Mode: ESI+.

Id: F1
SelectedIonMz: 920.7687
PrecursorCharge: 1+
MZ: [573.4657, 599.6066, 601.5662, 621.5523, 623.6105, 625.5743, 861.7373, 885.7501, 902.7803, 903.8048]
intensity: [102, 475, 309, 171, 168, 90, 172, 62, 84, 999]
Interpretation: Best ion formula, uncertain: C59H102NO6+. Retention 68.5 min.

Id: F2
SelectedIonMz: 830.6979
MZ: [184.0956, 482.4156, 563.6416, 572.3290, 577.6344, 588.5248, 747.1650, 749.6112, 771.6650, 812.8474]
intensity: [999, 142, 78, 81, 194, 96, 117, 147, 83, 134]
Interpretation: Best ion formula, uncertain: C48H97NO7P+. This scan alone may not settle the call. Retention 68.6 min.

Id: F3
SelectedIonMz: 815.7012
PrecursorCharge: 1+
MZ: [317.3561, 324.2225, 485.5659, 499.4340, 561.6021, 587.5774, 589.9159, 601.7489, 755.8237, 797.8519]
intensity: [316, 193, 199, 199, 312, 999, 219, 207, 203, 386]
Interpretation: A weak lead: SM 42:1;O2, C47H96N2O6P, [M]+. Retention 68.7 min.

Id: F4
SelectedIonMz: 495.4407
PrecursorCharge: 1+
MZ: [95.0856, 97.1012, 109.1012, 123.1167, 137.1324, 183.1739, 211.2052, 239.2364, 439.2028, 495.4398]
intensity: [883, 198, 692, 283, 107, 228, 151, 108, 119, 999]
ion: ["C7H11+", "C7H13+", "C8H13+", "C9H15+", "C10H17+", "C12H23O+", "C14H27O+", "C16H31O+", null, "C31H59O4+ (precursor)"]
Interpretation: Best ion formula, uncertain: C31H59O4+. Retention 68.9 min.

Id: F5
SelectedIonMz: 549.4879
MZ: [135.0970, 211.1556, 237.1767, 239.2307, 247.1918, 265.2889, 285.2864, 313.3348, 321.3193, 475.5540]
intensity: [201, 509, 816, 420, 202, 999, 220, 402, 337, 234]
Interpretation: Ion formula C35H65O4+; adduct and structure open. This scan alone may not settle the call. Retention 68.9 min.

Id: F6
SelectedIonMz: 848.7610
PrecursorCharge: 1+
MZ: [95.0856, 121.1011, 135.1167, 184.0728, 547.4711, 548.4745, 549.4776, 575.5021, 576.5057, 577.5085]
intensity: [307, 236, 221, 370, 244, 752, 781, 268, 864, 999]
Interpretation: Fragments with one fitting formula: 135.1167 C10H15+, 121.1011 C9H13+, 95.0856 C7H11+. Retention 69.0 min.

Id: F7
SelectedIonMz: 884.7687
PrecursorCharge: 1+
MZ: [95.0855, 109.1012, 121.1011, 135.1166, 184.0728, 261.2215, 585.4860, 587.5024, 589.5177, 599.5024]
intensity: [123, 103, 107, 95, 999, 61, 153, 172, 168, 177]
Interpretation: Fragments with one fitting formula: 135.1166 C10H15+, 121.1011 C9H13+, 109.1012 C8H13+, 95.0855 C7H11+. Retention 69.0 min.

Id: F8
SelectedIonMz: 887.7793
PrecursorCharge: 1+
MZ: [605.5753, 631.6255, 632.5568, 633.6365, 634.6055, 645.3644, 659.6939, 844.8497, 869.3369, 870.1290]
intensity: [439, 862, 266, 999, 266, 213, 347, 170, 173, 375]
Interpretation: Best ion formula, uncertain: C55H103N2O6+. This ion alone may not settle the call. Retention 69.1 min.

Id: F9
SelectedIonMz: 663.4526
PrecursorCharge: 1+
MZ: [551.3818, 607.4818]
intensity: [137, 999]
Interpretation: Ion formula C42H64O4P+; adduct and structure open. This scan alone may not settle the call. Some main peaks are unassigned, so the spectrum may be mixed. Retention 69.1 min.

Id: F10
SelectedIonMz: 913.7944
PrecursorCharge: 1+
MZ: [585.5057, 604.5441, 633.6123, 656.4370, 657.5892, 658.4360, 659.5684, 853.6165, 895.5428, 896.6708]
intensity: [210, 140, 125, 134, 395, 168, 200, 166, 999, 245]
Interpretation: Best ion formula, uncertain: C57H105N2O6+. This ion alone may not settle the call. Retention 69.2 min.

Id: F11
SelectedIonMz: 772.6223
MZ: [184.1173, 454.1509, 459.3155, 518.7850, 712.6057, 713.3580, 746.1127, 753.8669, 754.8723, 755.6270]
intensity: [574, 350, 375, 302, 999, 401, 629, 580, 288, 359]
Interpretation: Best ion formula, uncertain: C44H87NO7P+. Retention 69.3 min.

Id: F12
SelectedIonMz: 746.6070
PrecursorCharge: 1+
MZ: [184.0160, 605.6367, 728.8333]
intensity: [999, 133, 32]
ion: ["C7H7NO3P+", null, null]
Interpretation: Best ion formula, uncertain: C42H85NO7P+. This scan alone may not settle the call. Retention 69.4 min.

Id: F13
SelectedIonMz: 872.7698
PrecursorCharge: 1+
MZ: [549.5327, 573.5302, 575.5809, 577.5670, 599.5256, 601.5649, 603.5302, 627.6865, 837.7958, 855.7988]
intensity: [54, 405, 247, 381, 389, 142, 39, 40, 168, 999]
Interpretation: Best ion formula, uncertain: C55H102NO6+. Retention 69.5 min.

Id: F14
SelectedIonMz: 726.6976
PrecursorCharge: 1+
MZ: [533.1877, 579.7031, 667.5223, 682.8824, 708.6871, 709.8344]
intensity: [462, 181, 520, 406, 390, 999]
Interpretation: Best ion formula, uncertain: C45H92NO5+. Retention 69.5 min.

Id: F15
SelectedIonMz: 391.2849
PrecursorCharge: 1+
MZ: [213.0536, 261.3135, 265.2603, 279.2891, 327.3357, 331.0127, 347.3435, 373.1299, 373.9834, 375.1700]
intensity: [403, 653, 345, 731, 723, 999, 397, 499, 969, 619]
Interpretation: Best ion formula, uncertain: C24H39O4+. This scan alone may not settle the call. Retention 69.6 min.

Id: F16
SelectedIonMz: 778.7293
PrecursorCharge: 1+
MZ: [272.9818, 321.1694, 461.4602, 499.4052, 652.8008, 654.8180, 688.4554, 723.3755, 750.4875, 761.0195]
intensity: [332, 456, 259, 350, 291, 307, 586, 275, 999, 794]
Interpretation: Best ion formula, uncertain: C49H96NO5+. This scan alone may not settle the call. Retention 69.6 min.

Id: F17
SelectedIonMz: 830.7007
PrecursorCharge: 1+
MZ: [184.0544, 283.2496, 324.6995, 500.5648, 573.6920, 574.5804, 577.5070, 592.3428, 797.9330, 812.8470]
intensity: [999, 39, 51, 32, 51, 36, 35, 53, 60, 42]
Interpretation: Best ion formula, uncertain: C48H97NO7P+. This scan alone may not settle the call. Some main peaks are unassigned, so the spectrum may be mixed. Retention 69.6 min.

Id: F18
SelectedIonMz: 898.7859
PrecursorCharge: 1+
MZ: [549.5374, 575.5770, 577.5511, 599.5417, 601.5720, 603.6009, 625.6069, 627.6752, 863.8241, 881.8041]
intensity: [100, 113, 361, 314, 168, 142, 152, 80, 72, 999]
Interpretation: Best ion formula, uncertain: C57H104NO6+. Retention 69.7 min.

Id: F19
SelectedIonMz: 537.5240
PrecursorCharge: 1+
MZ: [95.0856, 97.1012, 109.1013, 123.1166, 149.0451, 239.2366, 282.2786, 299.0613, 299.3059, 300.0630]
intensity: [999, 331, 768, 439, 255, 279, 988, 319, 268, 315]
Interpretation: Fragments with one fitting formula: 123.1166 C9H15+, 109.1013 C8H13+, 97.1012 C7H13+, 95.0856 C7H11+. Retention 69.7 min.

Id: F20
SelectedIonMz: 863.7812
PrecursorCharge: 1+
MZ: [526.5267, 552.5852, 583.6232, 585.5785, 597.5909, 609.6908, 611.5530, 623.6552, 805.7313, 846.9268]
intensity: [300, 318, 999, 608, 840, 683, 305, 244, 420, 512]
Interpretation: Best ion formula, uncertain: C53H103N2O6+. This ion alone may not settle the call. Retention 69.8 min.

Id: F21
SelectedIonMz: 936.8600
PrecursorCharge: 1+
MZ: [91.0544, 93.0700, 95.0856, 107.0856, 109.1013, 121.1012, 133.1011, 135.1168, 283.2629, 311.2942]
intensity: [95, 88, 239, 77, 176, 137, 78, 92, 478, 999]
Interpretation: Fragments with one fitting formula: 135.1168 C10H15+, 133.1011 C10H13+, 121.1012 C9H13+, 109.1013 C8H13+, 107.0856 C8H11+, 95.0856 C7H11+, 93.0700 C7H9+, 91.0544 C7H7+. Retention 69.8 min.

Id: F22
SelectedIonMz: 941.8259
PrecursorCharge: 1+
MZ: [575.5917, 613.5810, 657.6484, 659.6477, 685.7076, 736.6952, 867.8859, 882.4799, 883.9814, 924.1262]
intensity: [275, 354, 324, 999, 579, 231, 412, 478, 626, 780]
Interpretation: Best ion formula, uncertain: C59H109N2O6+. This ion alone may not settle the call. Retention 70.0 min.

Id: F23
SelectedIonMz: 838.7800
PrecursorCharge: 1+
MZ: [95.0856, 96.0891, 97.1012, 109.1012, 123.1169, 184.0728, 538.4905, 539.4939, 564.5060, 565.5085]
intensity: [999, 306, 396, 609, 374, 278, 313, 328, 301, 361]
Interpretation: Fragments with one fitting formula: 123.1169 C9H15+, 109.1012 C8H13+, 97.1012 C7H13+, 95.0856 C7H11+. Retention 70.1 min.

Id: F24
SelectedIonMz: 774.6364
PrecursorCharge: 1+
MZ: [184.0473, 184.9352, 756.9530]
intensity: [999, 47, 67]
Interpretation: Best ion formula, uncertain: C44H89NO7P+. Some main peaks are unassigned, so the spectrum may be mixed. Retention 70.2 min.

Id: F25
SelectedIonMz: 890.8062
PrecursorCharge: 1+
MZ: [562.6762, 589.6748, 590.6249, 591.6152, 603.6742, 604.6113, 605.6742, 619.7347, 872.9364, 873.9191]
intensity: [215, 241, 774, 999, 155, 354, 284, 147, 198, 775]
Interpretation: Best ion formula, uncertain: C56H106NO6+. What was isolated is the M+2 isotope of that ion. Retention 70.3 min.

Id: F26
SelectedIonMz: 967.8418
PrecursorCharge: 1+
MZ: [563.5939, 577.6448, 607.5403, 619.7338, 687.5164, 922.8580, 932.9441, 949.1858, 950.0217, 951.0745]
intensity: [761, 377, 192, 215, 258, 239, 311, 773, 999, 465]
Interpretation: Best ion formula, uncertain: C61H111N2O6+. This ion alone may not settle the call. Retention 70.3 min.

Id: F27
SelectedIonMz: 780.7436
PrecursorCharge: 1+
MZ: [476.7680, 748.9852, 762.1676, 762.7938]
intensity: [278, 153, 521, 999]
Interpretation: Best ion formula, uncertain: C49H98NO5+. Retention 70.3 min.

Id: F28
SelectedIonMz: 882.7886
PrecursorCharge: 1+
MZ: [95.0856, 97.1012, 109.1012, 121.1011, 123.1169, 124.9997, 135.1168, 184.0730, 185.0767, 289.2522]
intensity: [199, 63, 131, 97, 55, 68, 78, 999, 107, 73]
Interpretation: Fragments with one fitting formula: 135.1168 C10H15+, 123.1169 C9H15+, 121.1011 C9H13+, 109.1012 C8H13+, 97.1012 C7H13+, 95.0856 C7H11+. Retention 70.3 min.

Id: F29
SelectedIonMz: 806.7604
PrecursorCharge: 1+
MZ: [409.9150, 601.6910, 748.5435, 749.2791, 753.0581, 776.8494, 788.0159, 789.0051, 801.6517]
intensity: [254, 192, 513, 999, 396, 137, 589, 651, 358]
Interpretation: Best ion formula, uncertain: C51H100NO5+. Some main peaks are unassigned, so the spectrum may be mixed. Retention 70.4 min.

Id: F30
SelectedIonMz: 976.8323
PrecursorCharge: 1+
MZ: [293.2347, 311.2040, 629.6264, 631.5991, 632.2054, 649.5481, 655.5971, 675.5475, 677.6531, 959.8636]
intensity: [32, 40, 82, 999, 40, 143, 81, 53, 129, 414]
ion: [null, null, null, "C42H79O3+", null, null, null, null, null, null]
Interpretation: Best ion formula, uncertain: C63H110NO6+. Retention 70.4 min.

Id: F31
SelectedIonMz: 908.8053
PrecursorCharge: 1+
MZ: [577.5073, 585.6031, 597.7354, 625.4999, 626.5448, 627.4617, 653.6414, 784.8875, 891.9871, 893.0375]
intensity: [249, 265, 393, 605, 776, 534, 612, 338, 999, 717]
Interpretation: Best ion formula, uncertain: C59H106NO5+. This scan alone may not settle the call. Retention 70.5 min.

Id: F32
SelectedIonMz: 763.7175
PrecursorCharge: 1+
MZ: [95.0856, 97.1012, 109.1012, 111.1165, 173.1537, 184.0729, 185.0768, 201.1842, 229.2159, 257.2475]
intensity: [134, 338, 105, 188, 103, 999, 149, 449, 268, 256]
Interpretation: Fragments with one fitting formula: 173.1537 C10H21O2+, 111.1165 C8H15+, 109.1012 C8H13+, 97.1012 C7H13+, 95.0856 C7H11+. Retention 70.5 min.

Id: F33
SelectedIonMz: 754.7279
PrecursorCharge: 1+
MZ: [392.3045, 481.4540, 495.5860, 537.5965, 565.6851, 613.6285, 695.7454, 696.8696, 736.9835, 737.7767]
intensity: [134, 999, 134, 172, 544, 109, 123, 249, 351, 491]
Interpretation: Best ion formula, uncertain: C47H96NO5+. Some main peaks are unassigned, so the spectrum may be mixed. Retention 70.6 min.

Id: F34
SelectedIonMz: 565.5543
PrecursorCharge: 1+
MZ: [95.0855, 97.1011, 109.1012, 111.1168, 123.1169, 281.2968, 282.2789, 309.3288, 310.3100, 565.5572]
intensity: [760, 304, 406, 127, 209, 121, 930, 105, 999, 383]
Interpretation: Fragments with one fitting formula: 123.1169 C9H15+, 111.1168 C8H15+, 109.1012 C8H13+, 97.1011 C7H13+, 95.0855 C7H11+. Retention 70.6 min.

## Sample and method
Species: Homo sapiens
Mass spectrometer: LTQ Orbitrap Velos
Study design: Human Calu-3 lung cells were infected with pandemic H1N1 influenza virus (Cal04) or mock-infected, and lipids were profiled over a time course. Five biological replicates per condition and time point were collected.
Treatment: mock infection
Extract: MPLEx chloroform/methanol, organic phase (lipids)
Material: cultured lung cells, lipid extract
Method: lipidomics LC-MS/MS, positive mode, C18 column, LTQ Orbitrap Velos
Time: 12 h
Strain: Calu-3
Dataset: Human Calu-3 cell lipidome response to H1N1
